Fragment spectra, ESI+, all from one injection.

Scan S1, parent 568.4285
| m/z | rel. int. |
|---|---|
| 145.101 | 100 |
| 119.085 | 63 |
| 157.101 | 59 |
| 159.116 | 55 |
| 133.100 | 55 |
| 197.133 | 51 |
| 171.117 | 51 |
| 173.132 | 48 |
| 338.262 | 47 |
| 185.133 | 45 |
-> By mass alone: 173.132 C13H17+, 159.116 C12H15+, 157.101 C12H13+, 145.101 C11H13+, 133.100 C10H13+, 119.085 C9H11+. No confident formula. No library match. Observed at 581 s.

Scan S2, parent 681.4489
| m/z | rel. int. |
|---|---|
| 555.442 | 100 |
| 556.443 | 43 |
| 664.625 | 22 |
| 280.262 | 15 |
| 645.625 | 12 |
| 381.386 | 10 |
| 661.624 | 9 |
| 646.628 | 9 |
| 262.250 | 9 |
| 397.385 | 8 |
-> Ion C38H66O8P+, likely [M+H]+ of C38H65O8P; structure open. Confidence 0.77. Observed at 586 s.
Chance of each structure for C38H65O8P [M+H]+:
  CCC=CCC=CCC=CCCCCCC(=O)OC(COC(=O)CCCCCCCC=CCC=CCCCC)COP(=O)(O)OCC (0.21)
  CCC=CCC=CCC=CCC=CCCCCCCC(=O)OC(COC(=O)CCCCCCCC=CCCC)COP(=O)(O)OCC (0.18)
  CCC=CCC=CCC=CCC=CCCCCC(=O)OC(COC(=O)CCCCCCCC=CCCCCC)COP(=O)(O)OCC (0.12)
  CCC=CCC=CCC=CCC=CCCC(=O)OC(COC(=O)CCCCCCCC=CCCCCCCC)COP(=O)(O)OCC (0.07)
  CCC=CCC=CCC=CCC=CCC=CCCCC(=O)OC(COC(=O)CCCCCCCCCCCC)COP(=O)(O)OCC (0.05)
  other (0.37)
Peak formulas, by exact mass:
  555.442 = C36H59O4+ (loss of C2H7O4P)

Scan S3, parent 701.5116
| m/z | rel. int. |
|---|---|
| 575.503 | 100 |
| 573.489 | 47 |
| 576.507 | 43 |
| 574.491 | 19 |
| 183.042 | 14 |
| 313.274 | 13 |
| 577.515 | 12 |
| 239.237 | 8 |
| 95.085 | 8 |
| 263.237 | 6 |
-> Tentatively 1-palmitoyl-2-linoleoyl-glycero-3-phosphoethanol, CCCCCC=CCC=CCCCCCCCC(=O)OC(COC(=O)CCCCCCCCCCCCCCC)COP(=O)(O)OCC or a related isomer (C39H73O8P, [M+H]+). Confidence 0.55. Observed at 586 s.
Chance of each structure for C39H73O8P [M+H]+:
  1-palmitoyl-2-linoleoyl-glycero-3-phosphoethanol, CCCCCC=CCC=CCCCCCCCC(=O)OC(COC(=O)CCCCCCCCCCCCCCC)COP(=O)(O)OCC (0.55)
  CCCCCC=CCC=CCCCCCCCC(=O)OCC(COP(=O)(O)OCC)OC(=O)CCCCCCCCCCCCCCC (0.13)
  CCCCCC=CCC=CCCCCCCCC(=O)OC(COC(=O)C(C)CCCCCCCCCCCCC)COP(=O)(O)OCC (0.03)
  other (0.29)
Peak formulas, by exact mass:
  575.503 = C37H67O4+ (loss of C2H7O4P)
  573.489 = C37H65O4+ (loss of C2H9O4P)
  263.237 = C18H31O+
  239.237 = C16H31O+
  183.042 = C5H12O5P+
  95.085 = C7H11+

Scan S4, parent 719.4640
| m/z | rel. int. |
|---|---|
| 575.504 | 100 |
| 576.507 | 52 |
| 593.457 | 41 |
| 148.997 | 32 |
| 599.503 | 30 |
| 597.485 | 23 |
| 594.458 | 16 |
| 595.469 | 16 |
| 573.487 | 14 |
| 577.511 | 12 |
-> Ion formula probably C41H68O8P+. A better scan would help confirm this. Observed at 592 s.

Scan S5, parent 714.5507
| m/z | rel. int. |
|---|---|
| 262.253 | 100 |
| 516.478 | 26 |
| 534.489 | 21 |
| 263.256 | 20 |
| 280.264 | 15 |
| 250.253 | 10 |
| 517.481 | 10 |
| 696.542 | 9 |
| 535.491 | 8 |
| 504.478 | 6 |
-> A weak lead: HexCer 34:2;O3, C40H75NO9, [M+H]+. Confidence 0.53. Observed at 596 s.
Peak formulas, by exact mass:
  534.489 = C34H64NO3+ (loss of C6H12O6)
  516.478 = C34H62NO2+ (loss of C6H14O7)
  504.478 = C33H62NO2+
  280.264 = C18H34NO+
  262.253 = C18H32N+
  250.253 = C17H32N+

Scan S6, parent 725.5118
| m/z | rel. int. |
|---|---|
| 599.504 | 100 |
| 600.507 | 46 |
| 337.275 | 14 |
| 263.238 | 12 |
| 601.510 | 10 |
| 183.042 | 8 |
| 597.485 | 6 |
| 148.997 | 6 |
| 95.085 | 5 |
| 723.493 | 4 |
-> Ion C41H74O8P+, likely [M+H]+ of C41H73O8P; structure open. Confidence 0.98. Observed at 598 s.
Chance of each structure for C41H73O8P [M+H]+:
  CCCCCC=CCC=CCCCCCCCC(=O)OCC(COP(=O)(O)OCC)OC(=O)CCCCCCCC=CCC=CCCCCC (0.30)
  CCC=CCC=CCC=CCCCCCCCCCC(=O)OC(COC(=O)CCCCCCCC=CCCCCCC)COP(=O)(O)OCC (0.09)
  other (0.61)
Peak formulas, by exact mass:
  599.504 = C39H67O4+ (loss of C2H7O4P)
  263.238 = C18H31O+
  183.042 = C5H12O5P+
  95.085 = C7H11+

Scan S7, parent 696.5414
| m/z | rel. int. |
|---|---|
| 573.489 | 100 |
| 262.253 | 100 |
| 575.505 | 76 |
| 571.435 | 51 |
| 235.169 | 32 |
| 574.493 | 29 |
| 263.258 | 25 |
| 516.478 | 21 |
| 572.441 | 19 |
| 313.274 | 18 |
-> Likely the lipid HexCer 34:3;O2 (C40H73NO8, [M+H]+). Confidence 0.86. Observed at 599 s.
Peak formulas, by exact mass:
  573.489 = C37H65O4+ (loss of C3H9NO4)
  516.478 = C34H62NO2+ (loss of C6H12O6)
  313.274 = C19H37O3+
  262.253 = C18H32N+
  235.169 = C15H23O2+

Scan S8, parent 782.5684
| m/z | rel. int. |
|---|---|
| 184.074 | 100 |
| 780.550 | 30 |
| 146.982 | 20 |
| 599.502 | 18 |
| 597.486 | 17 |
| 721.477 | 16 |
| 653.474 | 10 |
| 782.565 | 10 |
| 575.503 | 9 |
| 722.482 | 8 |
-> Ion formula probably C44H81NO8P+. Confidence 0.70. Observed at 605 s.
Peak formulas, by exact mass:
  782.565 = C44H81NO8P+ precursor
  599.502 = C39H67O4+ (loss of C5H14NO4P)
  575.503 = C37H67O4+
  184.074 = C5H15NO4P+

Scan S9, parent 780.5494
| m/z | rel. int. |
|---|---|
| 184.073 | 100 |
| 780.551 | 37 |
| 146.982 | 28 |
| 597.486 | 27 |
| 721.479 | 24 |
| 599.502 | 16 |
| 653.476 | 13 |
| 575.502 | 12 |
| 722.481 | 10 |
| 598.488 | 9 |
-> Ion formula probably C42H80NNaO8P+. Confidence 0.62. Observed at 608 s.
Peak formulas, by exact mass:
  780.551 = C42H80NNaO8P+ precursor
  721.479 = C39H71NaO8P+ (loss of C3H9N)
  599.502 = C39H67O4+ (loss of C3H13NNaO4P)
  575.502 = C37H67O4+
  146.982 = C2H5NaO4P+

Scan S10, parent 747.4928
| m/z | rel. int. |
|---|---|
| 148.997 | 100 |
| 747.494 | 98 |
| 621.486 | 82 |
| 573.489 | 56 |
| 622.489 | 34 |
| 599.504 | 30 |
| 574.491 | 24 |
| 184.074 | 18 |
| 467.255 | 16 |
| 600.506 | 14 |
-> [M+Na]+ of C41H73O8P; probably CCCCCC=CCC=CCCCCCCCC(=O)OCC(COP(=O)(O)OCC)OC(=O)CCCCCCCC=CCC=CCCCCC or a near isomer. Confidence 0.90. Observed at 613 s.
Chance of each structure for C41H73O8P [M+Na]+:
  CCCCCC=CCC=CCCCCCCCC(=O)OCC(COP(=O)(O)OCC)OC(=O)CCCCCCCC=CCC=CCCCCC (0.27)
  CCCCCC=CCC=CCC=CCC=CCCCC(=O)OC(COC(=O)CCCCCCCCCCCCCCC)COP(=O)(O)OCC (0.12)
  CCC=CCC=CCC=CCC=CCCC(=O)OC(COC(=O)CCCCCCCCCCCCCCCCCCC)COP(=O)(O)OCC (0.06)
  other (0.55)
Peak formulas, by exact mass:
  747.494 = C41H73NaO8P+ precursor
  599.504 = C39H67O4+ (loss of C2H6NaO4P)
  467.255 = C25H40O6P+
  184.074 = C9H12O4+•
  148.997 = C2H7NaO4P+

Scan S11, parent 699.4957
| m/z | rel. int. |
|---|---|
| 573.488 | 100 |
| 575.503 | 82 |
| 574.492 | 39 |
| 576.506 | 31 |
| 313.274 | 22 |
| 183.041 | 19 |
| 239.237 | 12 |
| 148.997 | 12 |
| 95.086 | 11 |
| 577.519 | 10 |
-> Tentatively CCC=CCC=CCC=CCCCCCCCC(=O)OC(COC(=O)CCCCCCCCCCCCCCC)COP(=O)(O)OCC or a related isomer (C39H71O8P, [M+H]+). Confidence 0.66. Observed at 620 s.
Chance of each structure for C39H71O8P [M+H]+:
  CCC=CCC=CCC=CCCCCCCCC(=O)OC(COC(=O)CCCCCCCCCCCCCCC)COP(=O)(O)OCC (0.66)
  CCC=CCC=CCC=CCCCCCCCC(=O)OCC(COP(=O)(O)OCC)OC(=O)CCCCCCCCCCCCCCC (in silico) (0.04)
  other (0.30)
Peak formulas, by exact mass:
  577.519 = C37H69O4+ (loss of C2H3O4P)
  575.503 = C37H67O4+ (loss of C2H5O4P)
  573.488 = C37H65O4+ (loss of C2H7O4P)
  313.274 = C19H37O3+
  239.237 = C16H31O+
  183.041 = C5H12O5P+
  95.086 = C7H11+

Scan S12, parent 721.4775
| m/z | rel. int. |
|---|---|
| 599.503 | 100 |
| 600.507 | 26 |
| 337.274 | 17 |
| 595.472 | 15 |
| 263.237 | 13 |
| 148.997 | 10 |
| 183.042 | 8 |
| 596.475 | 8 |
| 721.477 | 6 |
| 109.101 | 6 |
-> Ion formula probably C39H71NaO8P+. Observed at 622 s.

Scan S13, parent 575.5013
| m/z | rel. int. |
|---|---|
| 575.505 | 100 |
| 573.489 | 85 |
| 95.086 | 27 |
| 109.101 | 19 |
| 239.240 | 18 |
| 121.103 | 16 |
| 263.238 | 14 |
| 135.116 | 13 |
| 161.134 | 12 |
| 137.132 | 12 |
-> Ion formula probably C37H67O4+. Observed at 622 s.

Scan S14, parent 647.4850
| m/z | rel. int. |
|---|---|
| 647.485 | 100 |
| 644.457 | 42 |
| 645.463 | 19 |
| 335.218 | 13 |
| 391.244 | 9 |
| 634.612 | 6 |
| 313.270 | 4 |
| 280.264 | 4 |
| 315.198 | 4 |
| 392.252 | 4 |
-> Ion formula probably C37H68NaO7+. A better scan would help confirm this. Observed at 623 s.

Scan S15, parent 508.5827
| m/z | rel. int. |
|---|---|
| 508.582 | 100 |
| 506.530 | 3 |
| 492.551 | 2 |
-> Ion formula C35H74N+; adduct and structure open. A better scan would help confirm this. Observed at 623 s.

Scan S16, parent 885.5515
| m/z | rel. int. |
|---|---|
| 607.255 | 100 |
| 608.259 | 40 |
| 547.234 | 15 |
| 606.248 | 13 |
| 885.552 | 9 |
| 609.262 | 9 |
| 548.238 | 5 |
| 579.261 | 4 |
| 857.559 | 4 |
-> Ion C55H73N4O6+, likely [M+H]+ of C55H72N4O6; structure open. Confidence 0.90. Observed at 626 s.
Chance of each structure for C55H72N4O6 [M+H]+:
  C=CC1=C(C)C2=NC1=CC1=NC(=C(CC)C1=CO)C=c1[nH]c3c(c1C)C(=O)C(C(=O)OC)C=3C1=NC(=C2)C(C)C1CCC(=O)OCC=C(C)CCCC(C)CCCC(C)CCCC(C)C (0.30)
  C=CC1=C(C)C2=NC1=CC1=NC(=CC3=NC4=C(C5=NC(=C2)C(C)C5CCC(=O)OCC=C(C)CCCC(C)CCCC(C)CCCC(C)C)C(O)(C(=O)OC)C(=O)C4=C3C)C(CC)=C1C (0.07)
  C=CC1=C2C=C3N=C(C=c4[nH]c5c(c4C)C(=O)C(C(=O)OC)C=5C4=NC(=CC(=N2)C1=CO)C(C)C4CCC(=O)OCC=C(C)CCCC(C)CCCC(C)CCCC(C)C)C(CC)=C3C (0.04)
  other (0.59)
Peak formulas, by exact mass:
  885.552 = C55H73N4O6+ precursor
  607.255 = C35H35N4O6+
  606.248 = C35H34N4O6+•

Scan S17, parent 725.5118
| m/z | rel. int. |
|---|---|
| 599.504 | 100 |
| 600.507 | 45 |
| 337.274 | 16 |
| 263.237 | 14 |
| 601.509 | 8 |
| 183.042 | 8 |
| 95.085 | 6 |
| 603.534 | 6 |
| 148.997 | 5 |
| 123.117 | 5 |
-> Ion C41H74O8P+, likely [M+H]+ of C41H73O8P; structure open. Confidence 0.98. Observed at 630 s.
Chance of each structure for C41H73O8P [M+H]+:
  CCCCCC=CCC=CCCCCCCCC(=O)OCC(COP(=O)(O)OCC)OC(=O)CCCCCCCC=CCC=CCCCCC (0.30)
  CCC=CCC=CCC=CCCCCCCCCCC(=O)OC(COC(=O)CCCCCCCC=CCCCCCC)COP(=O)(O)OCC (0.09)
  other (0.61)
Peak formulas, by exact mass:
  603.534 = C39H71O4+ (loss of C2H3O4P)
  599.504 = C39H67O4+ (loss of C2H7O4P)
  337.274 = C21H37O3+
  263.237 = C18H31O+
  183.042 = C5H12O5P+
  123.117 = C9H15+
  95.085 = C7H11+

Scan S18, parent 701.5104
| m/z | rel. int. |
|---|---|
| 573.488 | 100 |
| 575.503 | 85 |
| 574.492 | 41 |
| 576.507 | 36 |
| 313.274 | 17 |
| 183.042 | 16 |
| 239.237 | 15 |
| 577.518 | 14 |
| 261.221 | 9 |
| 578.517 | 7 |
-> Tentatively 1-palmitoyl-2-linoleoyl-glycero-3-phosphoethanol, CCCCCC=CCC=CCCCCCCCC(=O)OC(COC(=O)CCCCCCCCCCCCCCC)COP(=O)(O)OCC or a related isomer (C39H73O8P, [M+H]+). Likely class: Glycerophospholipids. Confidence 0.54. Observed at 632 s.
Chance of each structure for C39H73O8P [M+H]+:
  1-palmitoyl-2-linoleoyl-glycero-3-phosphoethanol, CCCCCC=CCC=CCCCCCCCC(=O)OC(COC(=O)CCCCCCCCCCCCCCC)COP(=O)(O)OCC (0.54)
  CCCCCC=CCC=CCCCCCCCC(=O)OCC(COP(=O)(O)OCC)OC(=O)CCCCCCCCCCCCCCC (0.13)
  CCCCCC=CCC=CCCCCCCCC(=O)OC(COC(=O)C(C)CCCCCCCCCCCCC)COP(=O)(O)OCC (0.03)
  other (0.30)
Peak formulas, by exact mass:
  577.518 = C37H69O4+ (loss of C2H5O4P)
  575.503 = C37H67O4+ (loss of C2H7O4P)
  573.488 = C37H65O4+ (loss of C2H9O4P)
  261.221 = C18H29O+
  239.237 = C16H31O+
  183.042 = C5H12O5P+

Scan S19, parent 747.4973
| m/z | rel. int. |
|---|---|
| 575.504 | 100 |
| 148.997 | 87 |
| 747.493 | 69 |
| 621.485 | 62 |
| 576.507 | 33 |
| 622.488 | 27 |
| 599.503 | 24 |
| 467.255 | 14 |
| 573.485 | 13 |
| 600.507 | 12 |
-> Tentatively CCCCCC=CCC=CCCCCCCCC(=O)OCC(COP(=O)(O)OCC)OC(=O)CCCCCCCC=CCC=CCCCCC or a related isomer (C41H73O8P, [M+Na]+). Confidence 0.53. Observed at 644 s.
Chance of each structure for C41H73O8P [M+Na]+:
  CCCCCC=CCC=CCCCCCCCC(=O)OCC(COP(=O)(O)OCC)OC(=O)CCCCCCCC=CCC=CCCCCC (0.34)
  other (0.66)
Peak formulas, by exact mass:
  747.493 = C41H73NaO8P+ precursor
  599.503 = C39H67O4+ (loss of C2H6NaO4P)
  575.504 = C37H67O4+ (loss of C4H6NaO4P)
  573.485 = C35H66NaO4+ (loss of C6H7O4P)
  467.255 = C25H40O6P+
  148.997 = C2H7NaO4P+

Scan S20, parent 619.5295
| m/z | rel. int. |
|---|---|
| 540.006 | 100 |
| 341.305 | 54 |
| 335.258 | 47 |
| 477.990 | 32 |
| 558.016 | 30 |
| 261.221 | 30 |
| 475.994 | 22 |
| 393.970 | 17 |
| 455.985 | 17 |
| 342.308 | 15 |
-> Ion formula C39H71O5+; adduct and structure open. Some main peaks are unassigned, so the spectrum may be mixed. Observed at 647 s.

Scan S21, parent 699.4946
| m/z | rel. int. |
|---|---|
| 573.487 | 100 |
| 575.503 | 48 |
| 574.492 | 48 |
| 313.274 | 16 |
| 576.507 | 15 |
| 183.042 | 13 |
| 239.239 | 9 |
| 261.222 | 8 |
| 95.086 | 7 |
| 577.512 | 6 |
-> Tentatively CCC=CCC=CCC=CCCCCCCCC(=O)OC(COC(=O)CCCCCCCCCCCCCCC)COP(=O)(O)OCC or a related isomer (C39H71O8P, [M+H]+). Confidence 0.67. Observed at 652 s.
Chance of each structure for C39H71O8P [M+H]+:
  CCC=CCC=CCC=CCCCCCCCC(=O)OC(COC(=O)CCCCCCCCCCCCCCC)COP(=O)(O)OCC (0.67)
  CCC=CCC=CCC=CCCCCCCCC(=O)OCC(COP(=O)(O)OCC)OC(=O)CCCCCCCCCCCCCCC (in silico) (0.04)
  other (0.29)
Peak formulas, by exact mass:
  575.503 = C37H67O4+ (loss of C2H5O4P)
  573.487 = C37H65O4+ (loss of C2H7O4P)
  313.274 = C19H37O3+
  261.222 = C18H29O+
  183.042 = C5H12O5P+
  95.086 = C7H11+

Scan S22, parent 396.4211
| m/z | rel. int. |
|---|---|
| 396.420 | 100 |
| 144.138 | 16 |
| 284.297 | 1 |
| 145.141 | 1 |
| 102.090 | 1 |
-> Ion formula probably C26H54NO+. A better scan would help confirm this. Confidence 0.85. Observed at 654 s.
Chance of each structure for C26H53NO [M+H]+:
  N-octadecyloctanamide, CCCCCCCCCCCCCCCCCCNC(=O)CCCCCCC (0.27)
  2,3-dimethyl-N-octadecylhexanamide, CCCCCCCCCCCCCCCCCCNC(=O)C(C)C(C)CCC (0.05)
  N-hexadecyldecanamide, CCCCCCCCCCCCCCCCNC(=O)CCCCCCCCC (0.03)
  other (0.65)
Peak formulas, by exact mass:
  396.420 = C26H54NO+ precursor
  144.138 = C8H18NO+

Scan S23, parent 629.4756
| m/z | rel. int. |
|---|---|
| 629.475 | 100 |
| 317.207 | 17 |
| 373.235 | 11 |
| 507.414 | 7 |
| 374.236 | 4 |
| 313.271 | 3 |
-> Ion formula C37H66NaO6+; adduct and structure open. Observed at 654 s.

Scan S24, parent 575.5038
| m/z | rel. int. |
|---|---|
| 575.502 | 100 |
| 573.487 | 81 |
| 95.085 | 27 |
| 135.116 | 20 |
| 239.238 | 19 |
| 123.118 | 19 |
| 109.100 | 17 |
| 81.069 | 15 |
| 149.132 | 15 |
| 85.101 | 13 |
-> Ion formula probably C37H67O4+. Confidence 0.78. Observed at 655 s.
Peak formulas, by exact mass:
  575.502 = C37H67O4+ precursor
  149.132 = C11H17+
  135.116 = C10H15+
  109.100 = C8H13+
  95.085 = C7H11+
  85.101 = C6H13+
  81.069 = C6H9+

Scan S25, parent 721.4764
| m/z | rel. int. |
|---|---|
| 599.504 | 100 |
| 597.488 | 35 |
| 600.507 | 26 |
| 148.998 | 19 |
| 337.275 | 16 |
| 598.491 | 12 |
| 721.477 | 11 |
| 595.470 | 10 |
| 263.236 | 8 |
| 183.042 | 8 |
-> Ion formula probably C39H71NaO8P+. Observed at 655 s.

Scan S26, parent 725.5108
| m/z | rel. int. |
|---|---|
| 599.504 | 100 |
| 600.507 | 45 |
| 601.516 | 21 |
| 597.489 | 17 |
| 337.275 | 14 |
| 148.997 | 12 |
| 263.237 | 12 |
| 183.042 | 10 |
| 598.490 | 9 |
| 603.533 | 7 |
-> Ion C41H74O8P+, likely [M+H]+ of C41H73O8P; structure open. Confidence 0.98. Observed at 664 s.
Chance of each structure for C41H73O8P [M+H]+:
  CCCCCC=CCC=CCCCCCCCC(=O)OCC(COP(=O)(O)OCC)OC(=O)CCCCCCCC=CCC=CCCCCC (0.30)
  CCC=CCC=CCC=CCCCCCCCCCC(=O)OC(COC(=O)CCCCCCCC=CCCCCCC)COP(=O)(O)OCC (0.09)
  other (0.61)
Peak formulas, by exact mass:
  603.533 = C39H71O4+ (loss of C2H3O4P)
  601.516 = C39H69O4+ (loss of C2H5O4P)
  599.504 = C39H67O4+ (loss of C2H7O4P)
  263.237 = C18H31O+
  183.042 = C5H12O5P+

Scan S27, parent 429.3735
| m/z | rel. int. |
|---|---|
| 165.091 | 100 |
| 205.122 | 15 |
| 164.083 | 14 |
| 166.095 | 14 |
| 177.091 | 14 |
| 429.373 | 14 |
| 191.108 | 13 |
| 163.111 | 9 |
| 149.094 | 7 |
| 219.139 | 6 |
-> Ion C29H49O2+, likely [M+H]+ of C29H48O2; structure open. Confidence 0.73. Observed at 670 s.
Chance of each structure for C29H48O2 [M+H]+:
  C=C(C)CCCC(C)CCCC(C)CCCC1(C)CCc2c(C)c(O)c(C)c(C)c2O1 (0.30)
  C=C(C)C(CCC(C)CCCC(C)C)CCC1(C)CCc2c(C)c(O)c(C)c(C)c2O1 (0.03)
  other (0.67)
Peak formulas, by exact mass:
  429.373 = C29H49O2+ precursor
  205.122 = C13H17O2+
  177.091 = C11H13O2+
  165.091 = C10H13O2+
  164.083 = C10H12O2+•
  163.111 = C11H15O+

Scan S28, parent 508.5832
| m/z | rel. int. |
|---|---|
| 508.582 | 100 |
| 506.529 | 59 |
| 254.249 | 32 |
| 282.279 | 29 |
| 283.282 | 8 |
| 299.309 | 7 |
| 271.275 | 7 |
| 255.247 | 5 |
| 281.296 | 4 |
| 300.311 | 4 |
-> Ion formula probably C35H74N+. A better scan would help confirm this. Observed at 672 s.

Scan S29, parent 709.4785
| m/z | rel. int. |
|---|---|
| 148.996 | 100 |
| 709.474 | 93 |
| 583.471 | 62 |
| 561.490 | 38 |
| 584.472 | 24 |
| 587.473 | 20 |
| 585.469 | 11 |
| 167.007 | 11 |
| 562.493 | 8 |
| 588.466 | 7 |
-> Ion formula probably C38H71NaO8P+. A better scan would help confirm this. Observed at 676 s.

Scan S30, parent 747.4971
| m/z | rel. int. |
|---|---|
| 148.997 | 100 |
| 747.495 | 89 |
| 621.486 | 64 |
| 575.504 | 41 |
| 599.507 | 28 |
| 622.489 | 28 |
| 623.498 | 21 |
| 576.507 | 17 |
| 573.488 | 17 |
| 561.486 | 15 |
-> Tentatively CCCCCC=CCC=CCCCCCCCC(=O)OCC(COP(=O)(O)OCC)OC(=O)CCCCCCCC=CCC=CCCCCC or a related isomer (C41H73O8P, [M+Na]+). Confidence 0.52. Observed at 677 s.
Chance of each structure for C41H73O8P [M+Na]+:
  CCCCCC=CCC=CCCCCCCCC(=O)OCC(COP(=O)(O)OCC)OC(=O)CCCCCCCC=CCC=CCCCCC (0.26)
  other (0.74)
Peak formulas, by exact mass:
  747.495 = C41H73NaO8P+ precursor
  623.498 = C39H68NaO4+ (loss of C2H5O4P)
  575.504 = C37H67O4+ (loss of C4H6NaO4P)
  573.488 = C37H65O4+ (loss of C4H8NaO4P)
  148.997 = C2H7NaO4P+

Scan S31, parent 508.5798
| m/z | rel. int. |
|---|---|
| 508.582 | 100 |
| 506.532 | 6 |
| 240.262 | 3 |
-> Ion formula probably C35H74N+. A better scan would help confirm this. Observed at 687 s.

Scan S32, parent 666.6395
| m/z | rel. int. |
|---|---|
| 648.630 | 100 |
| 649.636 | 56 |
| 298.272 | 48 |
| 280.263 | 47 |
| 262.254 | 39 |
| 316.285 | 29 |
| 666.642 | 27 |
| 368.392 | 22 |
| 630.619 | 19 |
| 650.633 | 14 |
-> A weak lead: Cer 42:1;O3, C42H83NO4, [M+H]+. Confidence 0.53. Observed at 690 s.
Peak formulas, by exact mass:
  666.642 = C42H84NO4+ precursor
  648.630 = C42H82NO3+ (loss of H2O)
  630.619 = C42H80NO2+ (loss of 2 H2O)
  316.285 = C18H38NO3+
  280.263 = C18H34NO+

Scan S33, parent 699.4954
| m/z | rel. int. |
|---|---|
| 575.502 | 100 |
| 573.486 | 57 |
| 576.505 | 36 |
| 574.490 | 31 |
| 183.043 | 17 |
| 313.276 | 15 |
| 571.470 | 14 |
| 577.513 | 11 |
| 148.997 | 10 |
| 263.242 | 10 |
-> Tentatively CCC=CCC=CCC=CCCCCCCCC(=O)OC(COC(=O)CCCCCCCCCCCCCCC)COP(=O)(O)OCC or a related isomer (C39H71O8P, [M+H]+). A better scan would help confirm this. Confidence 0.58. Observed at 690 s.
Chance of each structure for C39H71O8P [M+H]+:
  CCC=CCC=CCC=CCCCCCCCC(=O)OC(COC(=O)CCCCCCCCCCCCCCC)COP(=O)(O)OCC (0.58)
  other (0.42)
Peak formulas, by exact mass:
  575.502 = C37H67O4+ (loss of C2H5O4P)
  573.486 = C37H65O4+ (loss of C2H7O4P)
  571.470 = C37H63O4+ (loss of C2H9O4P)

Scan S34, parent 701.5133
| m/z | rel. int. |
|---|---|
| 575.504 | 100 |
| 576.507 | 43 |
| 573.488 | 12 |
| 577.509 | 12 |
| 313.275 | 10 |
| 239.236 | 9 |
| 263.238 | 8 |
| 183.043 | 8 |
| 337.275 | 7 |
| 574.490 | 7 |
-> Tentatively 1-palmitoyl-2-linoleoyl-glycero-3-phosphoethanol, CCCCCC=CCC=CCCCCCCCC(=O)OC(COC(=O)CCCCCCCCCCCCCCC)COP(=O)(O)OCC or a related isomer (C39H73O8P, [M+H]+). Confidence 0.56. Observed at 694 s.
Chance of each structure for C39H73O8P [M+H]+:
  1-palmitoyl-2-linoleoyl-glycero-3-phosphoethanol, CCCCCC=CCC=CCCCCCCCC(=O)OC(COC(=O)CCCCCCCCCCCCCCC)COP(=O)(O)OCC (0.56)
  CCCCCC=CCC=CCCCCCCCC(=O)OCC(COP(=O)(O)OCC)OC(=O)CCCCCCCCCCCCCCC (0.13)
  CCCCCC=CCC=CCCCCCCCC(=O)OC(COC(=O)C(C)CCCCCCCCCCCCC)COP(=O)(O)OCC (0.03)
  other (0.28)
Peak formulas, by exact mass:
  575.504 = C37H67O4+ (loss of C2H7O4P)
  573.488 = C37H65O4+ (loss of C2H9O4P)
  239.236 = C16H31O+

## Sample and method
Source given for the study: food metagenome
Acquired on: maXis
Extract: ethanol-water
Method: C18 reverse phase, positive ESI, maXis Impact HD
Material: food
Dataset: GFOP - Food - Plate1-26;28
Accession: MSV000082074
